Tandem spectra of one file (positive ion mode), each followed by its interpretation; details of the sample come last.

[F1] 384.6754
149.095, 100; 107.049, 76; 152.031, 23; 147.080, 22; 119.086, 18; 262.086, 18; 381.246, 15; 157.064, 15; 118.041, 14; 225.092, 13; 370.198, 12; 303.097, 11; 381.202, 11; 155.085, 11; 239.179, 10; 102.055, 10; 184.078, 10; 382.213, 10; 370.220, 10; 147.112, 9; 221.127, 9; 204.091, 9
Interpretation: Low-mass fragments fit 102.055 C4H8NO2+. No confident formula. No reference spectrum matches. Elutes at 6.6 min.

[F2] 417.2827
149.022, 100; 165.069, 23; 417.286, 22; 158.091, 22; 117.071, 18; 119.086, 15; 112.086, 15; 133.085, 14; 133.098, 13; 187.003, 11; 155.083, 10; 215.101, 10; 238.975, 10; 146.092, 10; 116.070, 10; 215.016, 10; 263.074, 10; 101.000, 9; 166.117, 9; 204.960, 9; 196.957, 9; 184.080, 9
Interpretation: Low-mass fragments fit 116.070 C5H10NO2+. No confident formula. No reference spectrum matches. Elutes at 8.3 min.

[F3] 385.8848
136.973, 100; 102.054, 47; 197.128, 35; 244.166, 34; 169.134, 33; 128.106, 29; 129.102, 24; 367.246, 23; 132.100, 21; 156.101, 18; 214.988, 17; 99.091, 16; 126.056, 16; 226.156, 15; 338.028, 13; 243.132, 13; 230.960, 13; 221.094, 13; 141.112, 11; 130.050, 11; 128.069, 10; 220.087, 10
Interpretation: Low-mass fragments fit 102.054 C4H8NO2+, 99.091 C5H11N2+. No confident formula. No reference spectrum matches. Elutes at 3.7 min.

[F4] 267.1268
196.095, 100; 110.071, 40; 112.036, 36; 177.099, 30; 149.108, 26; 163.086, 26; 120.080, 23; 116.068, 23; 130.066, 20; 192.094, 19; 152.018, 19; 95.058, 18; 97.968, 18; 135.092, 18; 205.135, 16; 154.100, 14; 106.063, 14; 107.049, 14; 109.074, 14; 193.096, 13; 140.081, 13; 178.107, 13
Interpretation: Precursor loses C2H5NO2 to 192.094. Low-mass fragments fit 116.068 C5H10NO2+. No confident formula. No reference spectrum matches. Elutes at 3.8 min.

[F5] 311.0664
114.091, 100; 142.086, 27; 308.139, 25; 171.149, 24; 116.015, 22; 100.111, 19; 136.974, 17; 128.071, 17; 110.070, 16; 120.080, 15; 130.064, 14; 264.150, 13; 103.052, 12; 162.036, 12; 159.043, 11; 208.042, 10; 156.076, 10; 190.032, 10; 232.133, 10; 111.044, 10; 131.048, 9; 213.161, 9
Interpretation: Low-mass fragments fit 100.111 C6H14N+. Tentative formulas, best first: C13H15N2O5S+ (70% of fragment height). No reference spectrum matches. Elutes at 4.9 min.

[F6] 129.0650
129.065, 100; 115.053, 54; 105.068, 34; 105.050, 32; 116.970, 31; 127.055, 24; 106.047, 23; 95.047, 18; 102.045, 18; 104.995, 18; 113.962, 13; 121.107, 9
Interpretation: Ion formula probably C5H9N2O2+. Elutes at 8.4 min.

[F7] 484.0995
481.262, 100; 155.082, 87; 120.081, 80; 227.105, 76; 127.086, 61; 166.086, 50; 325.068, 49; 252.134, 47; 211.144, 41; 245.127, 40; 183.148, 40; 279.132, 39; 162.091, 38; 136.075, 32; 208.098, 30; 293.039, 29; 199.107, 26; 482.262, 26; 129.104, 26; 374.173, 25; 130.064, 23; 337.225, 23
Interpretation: Low-mass fragments fit 120.081 C8H10N+. No confident formula. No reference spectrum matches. Elutes at 4.5 min.

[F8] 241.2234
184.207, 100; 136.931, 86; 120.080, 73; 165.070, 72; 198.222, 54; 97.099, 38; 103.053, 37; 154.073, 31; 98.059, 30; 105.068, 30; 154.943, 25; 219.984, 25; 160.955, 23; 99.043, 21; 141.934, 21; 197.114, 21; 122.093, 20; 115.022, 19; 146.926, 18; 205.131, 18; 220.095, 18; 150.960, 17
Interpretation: Low-mass fragments fit 97.099 C7H13+. No confident formula. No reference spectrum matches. Elutes at 9.9 min.

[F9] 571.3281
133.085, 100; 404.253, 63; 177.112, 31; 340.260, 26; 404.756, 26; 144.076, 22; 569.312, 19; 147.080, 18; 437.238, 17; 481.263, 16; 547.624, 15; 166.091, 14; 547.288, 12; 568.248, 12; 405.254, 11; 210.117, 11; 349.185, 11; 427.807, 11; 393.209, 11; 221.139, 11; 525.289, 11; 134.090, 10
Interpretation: Precursor loses C2H6O to 525.289. No confident formula. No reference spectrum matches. Elutes at 6.1 min.

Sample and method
Sample origin: Photorhabdus or Xenorhabdus
Mass spectrometer: impact
Preparation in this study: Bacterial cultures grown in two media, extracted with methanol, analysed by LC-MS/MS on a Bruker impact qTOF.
Method: Bruker impact qTOF LC-MS/MS
Extract: methanol
Material: bacterial culture extract
Dataset: PhotoXeno Thai screen
